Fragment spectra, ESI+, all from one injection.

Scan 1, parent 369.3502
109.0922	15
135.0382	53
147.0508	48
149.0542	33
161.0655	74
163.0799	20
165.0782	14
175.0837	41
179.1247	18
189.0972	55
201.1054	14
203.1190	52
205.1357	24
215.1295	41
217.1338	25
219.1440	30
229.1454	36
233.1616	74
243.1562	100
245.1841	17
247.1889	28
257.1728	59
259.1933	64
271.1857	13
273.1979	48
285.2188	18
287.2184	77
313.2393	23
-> The ion is C27H45+. A better scan would help confirm this. Some main peaks are unassigned, so the spectrum may be mixed. Retention time: 28.2 min.

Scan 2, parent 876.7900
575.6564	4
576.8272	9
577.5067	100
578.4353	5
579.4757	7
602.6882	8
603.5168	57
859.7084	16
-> Ion formula probably C55H104NO6+. What was isolated is the M+2 isotope of that ion. Confidence 0.70. Retention time: 27.9 min.

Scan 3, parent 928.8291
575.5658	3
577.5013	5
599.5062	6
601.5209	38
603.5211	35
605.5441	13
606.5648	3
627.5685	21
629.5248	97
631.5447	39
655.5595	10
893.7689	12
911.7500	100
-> The ion is C59H110NO6+. Some main peaks are unassigned, so the spectrum may be mixed. Retention time: 28.1 min.

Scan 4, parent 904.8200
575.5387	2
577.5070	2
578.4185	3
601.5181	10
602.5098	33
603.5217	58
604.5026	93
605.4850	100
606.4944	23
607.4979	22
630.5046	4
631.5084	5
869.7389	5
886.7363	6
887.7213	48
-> Ion formula probably C57H108NO6+. What was isolated is the M+2 isotope of that ion. Retention time: 28.1 min.

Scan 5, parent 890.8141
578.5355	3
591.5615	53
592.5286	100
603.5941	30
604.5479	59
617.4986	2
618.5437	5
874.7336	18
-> Ion formula probably C56H108NO6+. Retention time: 28.2 min.

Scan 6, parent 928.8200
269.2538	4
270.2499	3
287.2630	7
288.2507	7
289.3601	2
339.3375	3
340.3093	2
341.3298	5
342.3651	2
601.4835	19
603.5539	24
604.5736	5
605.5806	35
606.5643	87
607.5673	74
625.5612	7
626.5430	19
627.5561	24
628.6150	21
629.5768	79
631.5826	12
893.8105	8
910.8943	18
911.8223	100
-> The ion is C59H108NO6+. What was isolated is the M+2 isotope of that ion. Retention time: 28.0 min.

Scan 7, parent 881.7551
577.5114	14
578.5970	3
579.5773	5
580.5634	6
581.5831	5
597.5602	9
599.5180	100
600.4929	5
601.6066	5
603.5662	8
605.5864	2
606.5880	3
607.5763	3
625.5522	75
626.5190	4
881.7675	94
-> The ion is C55H102NaO6+. A better scan would help confirm this. Retention time: 28.1 min.

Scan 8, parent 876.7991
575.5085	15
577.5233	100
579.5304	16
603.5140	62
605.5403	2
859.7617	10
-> The ion is C55H106NO6+. Retention time: 28.2 min.

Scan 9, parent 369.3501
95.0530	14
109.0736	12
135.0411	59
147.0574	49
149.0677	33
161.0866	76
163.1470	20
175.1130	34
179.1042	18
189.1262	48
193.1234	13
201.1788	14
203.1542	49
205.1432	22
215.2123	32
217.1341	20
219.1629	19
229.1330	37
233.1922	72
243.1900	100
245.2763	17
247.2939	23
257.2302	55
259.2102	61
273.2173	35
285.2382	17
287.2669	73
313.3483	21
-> The ion is C27H45+. A better scan would help confirm this. Some main peaks are unassigned, so the spectrum may be mixed. Retention time: 28.0 min.

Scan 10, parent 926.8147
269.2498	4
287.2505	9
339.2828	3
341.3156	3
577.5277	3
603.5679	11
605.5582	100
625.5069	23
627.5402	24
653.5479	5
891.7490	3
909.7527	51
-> The ion is C59H108NO6+. Retention time: 27.9 min.

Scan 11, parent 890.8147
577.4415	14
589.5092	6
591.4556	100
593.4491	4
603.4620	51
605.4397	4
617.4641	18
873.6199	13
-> Ion formula probably C56H108NO6+. A better scan would help confirm this. Some main peaks are unassigned, so the spectrum may be mixed. Retention time: 28.2 min.

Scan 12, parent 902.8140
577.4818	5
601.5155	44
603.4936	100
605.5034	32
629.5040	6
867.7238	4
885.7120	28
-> Ion formula probably C57H108NO6+. A better scan would help confirm this. Retention time: 28.2 min.

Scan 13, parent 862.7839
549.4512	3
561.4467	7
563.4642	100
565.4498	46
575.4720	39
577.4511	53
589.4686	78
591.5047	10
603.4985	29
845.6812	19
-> The ion is C54H104NO6+. A better scan would help confirm this. Some main peaks are unassigned, so the spectrum may be mixed. Retention time: 27.9 min.

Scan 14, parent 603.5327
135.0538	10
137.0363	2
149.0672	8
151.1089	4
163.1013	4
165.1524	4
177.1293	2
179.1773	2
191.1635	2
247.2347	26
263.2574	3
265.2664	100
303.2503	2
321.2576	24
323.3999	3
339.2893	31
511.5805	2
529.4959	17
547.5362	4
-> Ion formula probably C39H71O4+. A better scan would help confirm this. Some main peaks are unassigned, so the spectrum may be mixed. Retention time: 28.0 min.

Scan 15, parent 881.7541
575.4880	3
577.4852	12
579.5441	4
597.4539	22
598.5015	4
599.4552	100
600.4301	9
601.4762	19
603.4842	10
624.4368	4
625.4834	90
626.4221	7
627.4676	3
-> The ion is C55H102NaO6+. A better scan would help confirm this. Retention time: 28.2 min.

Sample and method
Acquired on: LTQ Velos ETD
Run type: pooled QC
Method: LC-MS/MS lipidomics positive mode
Data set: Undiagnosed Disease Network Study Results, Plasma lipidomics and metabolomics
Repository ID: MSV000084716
